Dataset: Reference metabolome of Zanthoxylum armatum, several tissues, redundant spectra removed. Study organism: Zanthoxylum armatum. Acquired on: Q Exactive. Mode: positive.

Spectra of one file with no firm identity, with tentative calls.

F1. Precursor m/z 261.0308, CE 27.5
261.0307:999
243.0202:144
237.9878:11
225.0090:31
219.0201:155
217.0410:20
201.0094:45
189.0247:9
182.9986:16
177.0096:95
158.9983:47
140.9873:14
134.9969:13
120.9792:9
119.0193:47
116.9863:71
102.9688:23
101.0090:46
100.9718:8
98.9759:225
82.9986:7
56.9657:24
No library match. No formula scored well. Neutral losses: H2O to 243.0202, 2 H2O to 225.0090, C2H2O to 219.0201, C2H4O2 to 201.0094.

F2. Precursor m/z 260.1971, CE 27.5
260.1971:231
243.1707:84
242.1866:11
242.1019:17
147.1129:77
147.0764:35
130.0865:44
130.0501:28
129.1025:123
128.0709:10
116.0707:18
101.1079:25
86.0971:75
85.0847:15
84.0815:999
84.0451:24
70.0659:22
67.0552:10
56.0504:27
Tentatively H-Lys-Leu-OH, CC(C)CC(NC(=O)C(N)CCCCN)C(=O)O or a related isomer (C12H25N3O3, [M+H]+).
Peak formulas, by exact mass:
- 84.0815 = C5H10N+
- 86.0971 = C5H12N+
- 129.1025 = C6H13N2O+
- 130.0865 = C6H12NO2+
- 147.1129 = C6H15N2O2+
- 243.1707 = C12H23N2O3+ loss of NH3
- 260.1971 = C12H26N3O3+ precursor
Chance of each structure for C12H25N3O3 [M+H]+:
- H-Lys-Leu-OH, CC(C)CC(NC(=O)C(N)CCCCN)C(=O)O 0.57
- Lysyl-Isoleucine, CCC(C)C(NC(=O)C(N)CCCCN)C(=O)O 0.04
- other 0.39

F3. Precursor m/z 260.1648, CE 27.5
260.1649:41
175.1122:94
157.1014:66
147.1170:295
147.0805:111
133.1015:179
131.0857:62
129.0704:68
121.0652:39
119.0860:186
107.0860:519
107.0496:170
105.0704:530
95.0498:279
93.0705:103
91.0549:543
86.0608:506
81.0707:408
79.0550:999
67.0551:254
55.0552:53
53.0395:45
Likely formula C16H21NO2 ([M+H]+, ion C16H22NO2+).
Peak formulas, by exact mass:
- 53.0395 = C4H5+
- 55.0552 = C4H7+
- 67.0551 = C5H7+
- 79.0550 = C6H7+
- 81.0707 = C6H9+
- 86.0608 = C4H8NO+
- 91.0549 = C7H7+
- 93.0705 = C7H9+
- 95.0498 = C6H7O+
- 105.0704 = C8H9+
- 107.0496 = C7H7O+
- 107.0860 = C8H11+
- 119.0860 = C9H11+
- 129.0704 = C10H9+
- 131.0857 = C10H11+
- 133.1015 = C10H13+
- 147.0805 = C10H11O+
- 147.1170 = C11H15+
- 157.1014 = C12H13+
- 175.1122 = C12H15O+ loss of C4H7NO
- 260.1649 = C16H22NO2+ precursor

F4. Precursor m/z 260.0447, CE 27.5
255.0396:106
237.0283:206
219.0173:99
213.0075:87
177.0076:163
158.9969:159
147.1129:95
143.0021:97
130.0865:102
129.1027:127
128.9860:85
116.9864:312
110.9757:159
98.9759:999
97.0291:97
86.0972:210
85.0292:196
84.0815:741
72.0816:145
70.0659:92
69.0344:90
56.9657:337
Likely calcium adduct ion: CaC8H14NO6+.

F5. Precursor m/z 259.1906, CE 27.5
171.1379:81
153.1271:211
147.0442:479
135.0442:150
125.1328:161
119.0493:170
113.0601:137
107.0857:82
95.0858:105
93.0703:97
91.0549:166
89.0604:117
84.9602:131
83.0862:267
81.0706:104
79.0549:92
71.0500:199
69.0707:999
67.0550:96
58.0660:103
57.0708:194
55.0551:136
Likely formula C14H26O4 ([M+H]+, ion C14H27O4+).
Peak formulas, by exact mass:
- 55.0551 = C4H7+
- 57.0708 = C4H9+
- 67.0550 = C5H7+
- 69.0707 = C5H9+
- 71.0500 = C4H7O+
- 79.0549 = C6H7+
- 81.0706 = C6H9+
- 83.0862 = C6H11+
- 91.0549 = C7H7+
- 93.0703 = C7H9+
- 95.0858 = C7H11+
- 107.0857 = C8H11+
- 113.0601 = C6H9O2+
- 119.0493 = C8H7O+
- 125.1328 = C9H17+
- 153.1271 = C10H17O+
- 171.1379 = C10H19O2+ loss of C4H8O2

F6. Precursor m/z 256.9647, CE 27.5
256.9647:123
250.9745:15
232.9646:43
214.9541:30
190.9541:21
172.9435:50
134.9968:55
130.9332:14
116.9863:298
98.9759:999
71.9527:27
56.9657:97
Reads as inorganic or metal-containing ion.

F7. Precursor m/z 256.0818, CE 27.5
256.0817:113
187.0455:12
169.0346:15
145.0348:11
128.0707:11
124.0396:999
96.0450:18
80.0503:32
Likely formula C11H13NO6 ([M+H]+, ion C11H14NO6+).
Peak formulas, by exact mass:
- 124.0396 = C6H6NO2+
- 256.0817 = C11H14NO6+ precursor
Chance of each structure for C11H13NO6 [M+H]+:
- ribosylnicotinic acid, O=C([O-])c1ccc[n+](C2OC(CO)C(O)C2O)c1 0.21
- O=C(OC1OC(CO)C(O)C1O)c1cccnc1 0.11
- O=C(OC1OC(CO)C(O)C1O)c1ccccn1 0.06
- O=C(OC1OC(CO)C(O)C1O)c1ccncc1 0.04
- other 0.58

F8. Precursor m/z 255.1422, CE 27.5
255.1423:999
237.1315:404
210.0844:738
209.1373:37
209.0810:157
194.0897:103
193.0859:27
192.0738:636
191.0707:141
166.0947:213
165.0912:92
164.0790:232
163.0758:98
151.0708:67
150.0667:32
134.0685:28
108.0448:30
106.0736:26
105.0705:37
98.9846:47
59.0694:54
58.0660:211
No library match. No formula scored well. Neutral losses: H2O to 237.1315, C2H7N to 210.0844, C3H9NO2 to 164.0790. Fragments with one fitting formula: 105.0705 C8H9+.

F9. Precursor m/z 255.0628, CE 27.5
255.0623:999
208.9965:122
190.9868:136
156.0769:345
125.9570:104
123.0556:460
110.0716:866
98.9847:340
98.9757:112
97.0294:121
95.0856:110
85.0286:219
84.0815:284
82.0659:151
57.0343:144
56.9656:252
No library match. No formula scored well. Fragments with one fitting formula: 123.0556 C6H7N2O+, 110.0716 C5H8N3+, 95.0856 C7H11+, 85.0286 C4H5O2+, 82.0659 C5H8N+.

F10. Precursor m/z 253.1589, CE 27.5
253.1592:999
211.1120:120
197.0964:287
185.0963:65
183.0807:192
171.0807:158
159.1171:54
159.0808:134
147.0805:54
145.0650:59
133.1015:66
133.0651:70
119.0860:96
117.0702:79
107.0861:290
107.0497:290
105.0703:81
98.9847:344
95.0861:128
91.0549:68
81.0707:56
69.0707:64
Composition C18H21O+; not identified further.
Peak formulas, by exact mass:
- 69.0707 = C5H9+
- 81.0707 = C6H9+
- 91.0549 = C7H7+
- 95.0861 = C7H11+
- 105.0703 = C8H9+
- 107.0497 = C7H7O+
- 107.0861 = C8H11+
- 117.0702 = C9H9+
- 119.0860 = C9H11+
- 133.0651 = C9H9O+
- 133.1015 = C10H13+
- 145.0650 = C10H9O+
- 147.0805 = C10H11O+
- 159.0808 = C11H11O+ loss of C7H10
- 159.1171 = C12H15+ loss of C6H6O
- 171.0807 = C12H11O+ loss of C6H10
- 183.0807 = C13H11O+ loss of C5H10
- 185.0963 = C13H13O+ loss of C5H8
- 197.0964 = C14H13O+ loss of C4H8
- 211.1120 = C15H15O+ loss of C3H6
- 253.1592 = C18H21O+ precursor

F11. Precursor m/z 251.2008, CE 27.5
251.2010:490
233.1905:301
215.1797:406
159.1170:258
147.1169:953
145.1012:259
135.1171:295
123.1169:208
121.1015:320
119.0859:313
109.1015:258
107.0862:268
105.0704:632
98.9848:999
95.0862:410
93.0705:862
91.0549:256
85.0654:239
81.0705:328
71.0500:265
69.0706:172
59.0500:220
Composition C16H27O2+; not identified further.
Peak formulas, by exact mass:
- 59.0500 = C3H7O+
- 69.0706 = C5H9+
- 71.0500 = C4H7O+
- 81.0705 = C6H9+
- 85.0654 = C5H9O+
- 91.0549 = C7H7+
- 93.0705 = C7H9+
- 95.0862 = C7H11+
- 105.0704 = C8H9+
- 107.0862 = C8H11+
- 109.1015 = C8H13+
- 119.0859 = C9H11+
- 121.1015 = C9H13+
- 123.1169 = C9H15+
- 135.1171 = C10H15+
- 147.1169 = C11H15+
- 215.1797 = C16H23+ loss of 2 H2O
- 233.1905 = C16H25O+ loss of H2O
- 251.2010 = C16H27O2+ precursor

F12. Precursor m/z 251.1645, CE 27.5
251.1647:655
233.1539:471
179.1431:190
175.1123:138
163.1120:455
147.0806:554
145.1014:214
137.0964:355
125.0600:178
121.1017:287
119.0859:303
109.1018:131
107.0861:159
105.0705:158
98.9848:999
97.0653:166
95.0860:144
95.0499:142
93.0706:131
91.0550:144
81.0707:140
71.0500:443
Likely formula C15H22O3 ([M+H]+, ion C15H23O3+).
Peak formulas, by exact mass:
- 71.0500 = C4H7O+
- 81.0707 = C6H9+
- 91.0550 = C7H7+
- 93.0706 = C7H9+
- 95.0499 = C6H7O+
- 95.0860 = C7H11+
- 97.0653 = C6H9O+
- 105.0705 = C8H9+
- 107.0861 = C8H11+
- 109.1018 = C8H13+
- 119.0859 = C9H11+
- 121.1017 = C9H13+
- 125.0600 = C7H9O2+
- 137.0964 = C9H13O+
- 145.1014 = C11H13+
- 147.0806 = C10H11O+
- 163.1120 = C11H15O+ loss of C4H8O2
- 175.1123 = C12H15O+ loss of C3H8O2
- 179.1431 = C12H19O+ loss of C3H4O2
- 233.1539 = C15H21O2+ loss of H2O
- 251.1647 = C15H23O3+ precursor

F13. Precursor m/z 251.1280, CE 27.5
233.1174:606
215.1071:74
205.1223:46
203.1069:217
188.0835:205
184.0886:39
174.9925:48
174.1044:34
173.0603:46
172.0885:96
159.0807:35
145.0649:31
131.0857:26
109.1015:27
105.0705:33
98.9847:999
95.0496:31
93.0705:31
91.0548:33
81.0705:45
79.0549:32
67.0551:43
Likely formula C14H18O4 ([M+H]+, ion C14H19O4+).
Peak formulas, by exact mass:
- 67.0551 = C5H7+
- 81.0705 = C6H9+
- 173.0603 = C11H9O2+ loss of C3H10O2
- 188.0835 = C12H12O2+•
- 203.1069 = C13H15O2+ loss of CH4O2
- 205.1223 = C13H17O2+ loss of CH2O2
- 215.1071 = C14H15O2+ loss of 2 H2O
- 233.1174 = C14H17O3+ loss of H2O

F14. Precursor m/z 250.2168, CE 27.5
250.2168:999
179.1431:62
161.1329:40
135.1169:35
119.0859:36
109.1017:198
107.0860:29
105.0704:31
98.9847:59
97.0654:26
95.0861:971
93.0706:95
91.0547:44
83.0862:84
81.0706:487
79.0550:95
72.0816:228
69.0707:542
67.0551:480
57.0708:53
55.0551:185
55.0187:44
Tentatively the lipid FA 12:2 amide of pyrrolidine (C16H27NO, [M+H]+).
Peak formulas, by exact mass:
- 55.0187 = C3H3O+
- 55.0551 = C4H7+
- 57.0708 = C4H9+
- 67.0551 = C5H7+
- 69.0707 = C5H9+
- 72.0816 = C4H10N+
- 79.0550 = C6H7+
- 81.0706 = C6H9+
- 83.0862 = C6H11+
- 91.0547 = C7H7+
- 93.0706 = C7H9+
- 95.0861 = C7H11+
- 109.1017 = C8H13+
- 161.1329 = C12H17+ loss of C4H11NO
- 179.1431 = C12H19O+ loss of C4H9N
- 250.2168 = C16H28NO+ precursor

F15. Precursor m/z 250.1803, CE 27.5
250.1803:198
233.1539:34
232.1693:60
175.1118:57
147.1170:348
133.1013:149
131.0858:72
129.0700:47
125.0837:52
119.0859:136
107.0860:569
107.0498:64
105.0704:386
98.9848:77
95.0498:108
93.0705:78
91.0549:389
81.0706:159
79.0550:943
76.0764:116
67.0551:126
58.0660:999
Tentatively the lipid FA 12:4 amide of isopropanolamine (C15H23NO2, [M+H]+).
Peak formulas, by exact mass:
- 58.0660 = C3H8N+
- 67.0551 = C5H7+
- 76.0764 = C3H10NO+
- 79.0550 = C6H7+
- 81.0706 = C6H9+
- 91.0549 = C7H7+
- 93.0705 = C7H9+
- 95.0498 = C6H7O+
- 105.0704 = C8H9+
- 107.0498 = C7H7O+
- 107.0860 = C8H11+
- 119.0859 = C9H11+
- 129.0700 = C10H9+
- 131.0858 = C10H11+
- 133.1013 = C10H13+
- 147.1170 = C11H15+
- 175.1118 = C12H15O+ loss of C3H9NO
- 232.1693 = C15H22NO+ loss of H2O
- 250.1803 = C15H24NO2+ precursor

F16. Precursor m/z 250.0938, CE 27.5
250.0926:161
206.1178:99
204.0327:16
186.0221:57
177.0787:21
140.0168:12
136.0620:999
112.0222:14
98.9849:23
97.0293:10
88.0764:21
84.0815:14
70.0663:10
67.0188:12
Composition C10H12N5O3+; not identified further.
Peak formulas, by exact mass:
- 136.0620 = C5H6N5+
- 250.0926 = C10H12N5O3+ precursor
Chance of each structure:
- Adenosine, Nc1ncnc2c1ncn2C1OC(CO)C(O)C1O as [M+H-H2O]+ 0.30
- Nc1ncnc2c1ncn2C1OC(CO)=CC1O as [M+H]+ 0.07
- 5-(6-aminopurin-9-yl)-3-hydroxyoxolane-2-carbaldehyde, Nc1ncnc2c1ncn2C1CC(O)C(C=O)O1 as [M+H]+ 0.05
- other 0.58

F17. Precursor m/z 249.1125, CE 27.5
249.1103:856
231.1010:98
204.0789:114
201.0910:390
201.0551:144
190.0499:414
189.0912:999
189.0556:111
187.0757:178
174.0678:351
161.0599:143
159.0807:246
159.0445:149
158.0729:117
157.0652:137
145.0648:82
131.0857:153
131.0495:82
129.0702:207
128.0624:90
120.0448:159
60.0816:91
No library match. No formula scored well. Neutral losses: C2H4O2 to 189.0912. Fragments with one fitting formula: 145.0648 C10H9O+, 131.0857 C10H11+, 129.0702 C10H9+.

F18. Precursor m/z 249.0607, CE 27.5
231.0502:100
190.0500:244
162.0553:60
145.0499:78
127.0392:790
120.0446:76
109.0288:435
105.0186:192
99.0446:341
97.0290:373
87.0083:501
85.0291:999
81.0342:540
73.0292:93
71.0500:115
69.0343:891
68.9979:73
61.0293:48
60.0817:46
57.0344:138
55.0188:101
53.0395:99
Tentatively O=C(O)CC(=O)OCC1OC(O)C(O)C(O)C1O or a related isomer (C9H14O9, [M+H-H2O]+).
Peak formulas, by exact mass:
- 53.0395 = C4H5+
- 55.0188 = C3H3O+
- 57.0344 = C3H5O+
- 61.0293 = C2H5O2+
- 68.9979 = C3HO2+
- 69.0343 = C4H5O+
- 71.0500 = C4H7O+
- 73.0292 = C3H5O2+
- 81.0342 = C5H5O+
- 85.0291 = C4H5O2+
- 87.0083 = C3H3O3+
- 97.0290 = C5H5O2+
- 99.0446 = C5H7O2+
- 105.0186 = C3H5O4+
- 109.0288 = C6H5O2+
- 127.0392 = C6H7O3+
- 145.0499 = C6H9O4+
- 231.0502 = C9H11O7+ loss of H2O
Chance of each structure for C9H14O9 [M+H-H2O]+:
- O=C(O)CC(=O)OCC1OC(O)C(O)C(O)C1O 0.53
- O=CC(O)C(O)C(O)C(O)COC(=O)CC(=O)O 0.04
- other 0.43

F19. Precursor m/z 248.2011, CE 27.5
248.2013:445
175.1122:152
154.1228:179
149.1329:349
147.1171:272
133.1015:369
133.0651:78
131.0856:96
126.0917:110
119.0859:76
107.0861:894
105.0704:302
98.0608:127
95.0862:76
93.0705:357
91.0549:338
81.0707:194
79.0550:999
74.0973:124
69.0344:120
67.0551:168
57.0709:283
Probably FA 12:4 amide of isobutylamine, C16H25NO, as [M+H]+.
Peak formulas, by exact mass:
- 57.0709 = C4H9+
- 67.0551 = C5H7+
- 69.0344 = C4H5O+
- 74.0973 = C4H12N+
- 79.0550 = C6H7+
- 81.0707 = C6H9+
- 91.0549 = C7H7+
- 93.0705 = C7H9+
- 95.0862 = C7H11+
- 98.0608 = C5H8NO+
- 105.0704 = C8H9+
- 107.0861 = C8H11+
- 119.0859 = C9H11+
- 126.0917 = C7H12NO+
- 131.0856 = C10H11+
- 133.0651 = C9H9O+
- 133.1015 = C10H13+
- 147.1171 = C11H15+
- 149.1329 = C11H17+ loss of C5H9NO
- 154.1228 = C9H16NO+ loss of C7H10
- 175.1122 = C12H15O+ loss of C4H11N
- 248.2013 = C16H26NO+ precursor

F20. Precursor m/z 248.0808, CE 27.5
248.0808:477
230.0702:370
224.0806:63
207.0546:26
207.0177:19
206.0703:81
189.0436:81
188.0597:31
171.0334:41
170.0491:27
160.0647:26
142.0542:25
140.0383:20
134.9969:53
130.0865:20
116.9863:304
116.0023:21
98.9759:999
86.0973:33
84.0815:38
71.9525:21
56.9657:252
Likely calcium adduct ion: CaC8H18NO5+.

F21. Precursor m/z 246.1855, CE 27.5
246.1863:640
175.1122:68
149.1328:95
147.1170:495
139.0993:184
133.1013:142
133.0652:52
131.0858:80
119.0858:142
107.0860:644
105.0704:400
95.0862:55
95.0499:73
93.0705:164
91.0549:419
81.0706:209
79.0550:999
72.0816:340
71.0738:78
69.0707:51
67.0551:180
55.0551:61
Composition C16H24NO+; not identified further.
Peak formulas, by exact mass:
- 55.0551 = C4H7+
- 67.0551 = C5H7+
- 69.0707 = C5H9+
- 72.0816 = C4H10N+
- 79.0550 = C6H7+
- 81.0706 = C6H9+
- 91.0549 = C7H7+
- 93.0705 = C7H9+
- 95.0499 = C6H7O+
- 95.0862 = C7H11+
- 105.0704 = C8H9+
- 107.0860 = C8H11+
- 119.0858 = C9H11+
- 131.0858 = C10H11+
- 133.0652 = C9H9O+
- 133.1013 = C10H13+
- 147.1170 = C11H15+ loss of C5H9NO
- 149.1328 = C11H17+ loss of C5H7NO
- 175.1122 = C12H15O+ loss of C4H9N
- 246.1863 = C16H24NO+ precursor
Chance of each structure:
- Hydroxy-alpha-sanshool, CC=CC=CC=CCCC=CC(=O)NCC(C)(C)O as [M+H-H2O]+ 0.28
- N-(2-methylprop-2-enyl)dodeca-2,6,8,10-tetraenamide, C=C(C)CNC(=O)C=CCCC=CC=CC=CC as [M+H]+ 0.23
- other 0.49

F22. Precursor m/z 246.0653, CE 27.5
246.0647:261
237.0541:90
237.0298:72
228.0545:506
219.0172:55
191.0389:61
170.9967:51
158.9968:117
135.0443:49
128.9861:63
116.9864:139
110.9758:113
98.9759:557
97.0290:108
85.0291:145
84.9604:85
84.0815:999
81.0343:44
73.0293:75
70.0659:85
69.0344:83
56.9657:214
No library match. Tentative formulas, best first: C6H18NO5P2+ (45% of fragment height). Neutral losses: H2O to 228.0545. Fragments with one fitting formula: 97.0290 C5H5O2+, 85.0291 C4H5O2+, 84.0815 C5H10N+.
